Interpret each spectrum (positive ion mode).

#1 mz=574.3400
'95.0904','19'
'121.1017','19' "C9H13+"
'126.0249','78'
'145.1056','36' "C8H17S+"
'147.1172','19' "C11H15+"
'148.0050','71' "C4H6NO3S+"
'159.1202','29' "C9H19S+"
'161.1319','30' "C12H17+"
'201.1622','27' "C15H21+"
'215.1796','30' "C16H23+"
'227.1789','19' "C17H23+"
'236.0602','50' "C8H14NO5S+"
'239.1803','19'
'241.1915','20'
'248.0973','27' "C10H18NO4S+"
'253.1962','100'
'254.1974','20'
'255.2121','54'
'262.1120','43' "C11H20NO4S+"
'264.0953','26'
'281.2244','35' "C21H29+"
'321.2584','43' "C21H37S+"
'377.2834','25'
'379.2926','23'
'502.2934','54' "C29H44NO4S+ (H8O4 lost)"
'503.3016','27' "C26H47O7S+ (C3H5NO lost)"
'504.3126','67'
'518.3263','40'
'519.3369','32' "C27H51O7S+ (C2HNO lost)"
'520.2718','31'
'520.3202','63'
'521.3157','28' "C26H49O8S+ (C3H3N lost)"
'522.2704','21'
'522.3234','74'
'523.3309','34'
'540.3101','68'
Assignment: [M+H]+ of C29H51NO8S; a weak lead is CC(CCC(O)C(C)C(=O)NCCS(=O)(=O)O)C1CCC2C3C(O)CC4CC(O)CCC4(C)C3CC(O)C12C or something close to it. Likely class: Steroids and steroid derivatives. Estimated probability 0.65. RT = 329 s

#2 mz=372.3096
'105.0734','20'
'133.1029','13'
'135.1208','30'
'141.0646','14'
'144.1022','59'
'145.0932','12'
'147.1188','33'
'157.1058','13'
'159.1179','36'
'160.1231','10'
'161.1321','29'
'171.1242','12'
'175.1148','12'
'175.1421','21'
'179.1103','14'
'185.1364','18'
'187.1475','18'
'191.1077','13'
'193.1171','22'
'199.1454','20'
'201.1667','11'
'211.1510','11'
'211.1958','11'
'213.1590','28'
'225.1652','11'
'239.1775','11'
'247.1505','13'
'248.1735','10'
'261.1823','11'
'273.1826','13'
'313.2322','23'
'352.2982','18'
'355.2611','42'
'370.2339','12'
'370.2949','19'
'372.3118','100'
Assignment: Composition C21H42NO4+; not identified further. A better scan would help confirm this. Some main peaks are unassigned, so the spectrum may be mixed. RT = 328 s

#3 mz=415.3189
'95.0886','26'
'105.0353','33' "C7H5O+"
'105.0714','21' "C8H9+"
'107.0867','43' "C8H11+"
'109.1036','46'
'119.0886','40'
'121.1044','51'
'133.1003','46' "C10H13+"
'135.1179','55' "C10H15+"
'145.1036','44'
'147.1176','58' "C11H15+"
'149.1328','38' "C11H17+"
'157.0878','21'
'159.1185','39' "C12H15+"
'161.1332','53' "C12H17+"
'163.1498','36' "C12H19+"
'173.1323','63' "C13H17+"
'175.1198','23'
'175.1504','49'
'187.1478','54' "C14H19+"
'189.1642','57' "C14H21+"
'199.1512','25'
'201.1016','30'
'201.1624','85' "C15H21+"
'203.1794','39' "C15H23+"
'213.1624','26' "C16H21+"
'215.1806','100' "C16H23+"
'219.1120','40'
'229.1937','27' "C17H25+ (C10H18O3 lost)"
'241.1983','23'
'255.2110','34' "C19H27+ (C8H16O3 lost)"
'257.2281','20' "C19H29+ (C8H14O3 lost)"
'283.2440','31' "C21H31+ (C6H12O3 lost)"
'323.2726','25' "C24H35+ (C3H8O3 lost)"
'397.2985','27'
'415.3144','38'
Assignment: Best ion formula, uncertain: C27H43O3+. A better scan would help confirm this. Estimated probability 0.89. RT = 332 s

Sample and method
Source given for the study: animalia
MS platform: maXis
Preparation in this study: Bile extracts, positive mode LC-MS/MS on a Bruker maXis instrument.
Method: positive mode LC-MS/MS, maXis
Material: bile
Data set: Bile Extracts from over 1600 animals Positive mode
